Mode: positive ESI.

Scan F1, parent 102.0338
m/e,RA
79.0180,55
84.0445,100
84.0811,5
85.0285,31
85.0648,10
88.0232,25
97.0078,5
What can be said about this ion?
Not annotated. Observed at 0.9 min.

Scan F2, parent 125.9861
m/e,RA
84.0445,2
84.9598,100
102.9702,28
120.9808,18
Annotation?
Reads as calcium adduct ion (CaC3H4NO2+). Observed at 1.0 min.

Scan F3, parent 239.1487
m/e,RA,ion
87.0441,2,
89.0597,100,C4H9O2+ from *CCOCCO
107.0702,3,
113.0597,5,C6H9O2+
133.0859,42,C6H13O3+ from *CCOCCOCCO
151.0964,3,
177.1120,5,C8H17O4+ from *CCOCCOCCOCCO
179.0704,3,
195.1228,3,
239.1499,10,C10H23O6+ (precursor)
Identity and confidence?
[M+H]+ of C10H22O6, probably pentaethylene glycol, OCCOCCOCCOCCOCCO. Class: Organooxygen compounds. Observed at 0.8 min.
Possible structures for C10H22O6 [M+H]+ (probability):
- pentaethylene glycol, OCCOCCOCCOCCOCCO 90%
- something else 10%

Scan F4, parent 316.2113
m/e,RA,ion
84.0808,3,C5H10N+
85.0648,4,C5H9O+
99.0440,3,C5H7O2+
102.0912,4,C5H12NO+
115.0388,4,C5H7O3+
123.1167,3,
144.0655,2,
159.0651,18,C7H11O4+
176.0916,19,C7H14NO4+
216.1230,79,C10H18NO4+
316.2115,100,C16H30NO5+ (precursor)
Which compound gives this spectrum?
[M+H]+ of C16H29NO5; best candidate, uncertain: COC(=O)CCC(=O)OCCN1C(C)(C)CC(O)CC1(C)C. Observed at 1.1 min.
Possible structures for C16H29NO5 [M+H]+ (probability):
- COC(=O)CCC(=O)OCCN1C(C)(C)CC(O)CC1(C)C 66%
- C=C(CC(=O)OC)OOCCN1C(C)(C)CC(O)CC1(C)C 6%
- COC(=O)CCC(=O)OCCN1C(C)(C)CCC(O)C1(C)C 3%
- something else 25%

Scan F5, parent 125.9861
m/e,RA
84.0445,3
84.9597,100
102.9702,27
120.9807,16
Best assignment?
Reads as calcium adduct ion (CaC3H4NO2+). Observed at 0.9 min.

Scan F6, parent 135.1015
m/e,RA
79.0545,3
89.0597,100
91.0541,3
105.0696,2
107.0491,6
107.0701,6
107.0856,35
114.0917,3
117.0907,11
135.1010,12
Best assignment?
Neutral losses: H2O to 117.0907, C2H6O to 89.0597. By mass alone: 117.0907 C6H13O2+, 107.0701 C4H11O3+, 89.0597 C4H9O2+. Commonly read as 89.0597 (polyethylene glycol unit), though other structures fit. Observed at 0.8 min.

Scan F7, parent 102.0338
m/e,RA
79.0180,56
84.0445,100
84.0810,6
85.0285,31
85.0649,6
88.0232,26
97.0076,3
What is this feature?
No confident match or formula. Observed at 1.0 min.

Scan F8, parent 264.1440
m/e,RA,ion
84.0708,10,
86.0965,18,C5H12N+
106.8956,11,
110.0597,23,C6H8NO+
111.0801,21,C7H11O+
113.0595,96,C6H9O2+
120.0806,90,C8H10N+
129.0547,12,C6H9O3+
138.0551,14,C7H8NO2+
139.0755,48,C8H11O2+
146.0966,21,C10H12N+
167.0704,64,C9H11O3+
177.1020,50,
183.0654,65,C9H11O4+
185.0805,22,C9H13O4+
201.0748,15,C9H13O5+
204.0858,12,C8H14NO5+
211.0967,19,C11H15O4+
229.0708,52,
229.1072,100,C11H17O5+
246.1117,14,
247.1190,18,
What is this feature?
Tentative composition C11H22NO6+. Observed at 1.0 min.

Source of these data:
Organism: Homo sapiens
MS platform: Q Exactive
Run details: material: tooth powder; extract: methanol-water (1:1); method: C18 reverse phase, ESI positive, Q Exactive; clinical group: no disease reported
Project: phase2 1000 teeth
Tags: Teeth, Stains
Repository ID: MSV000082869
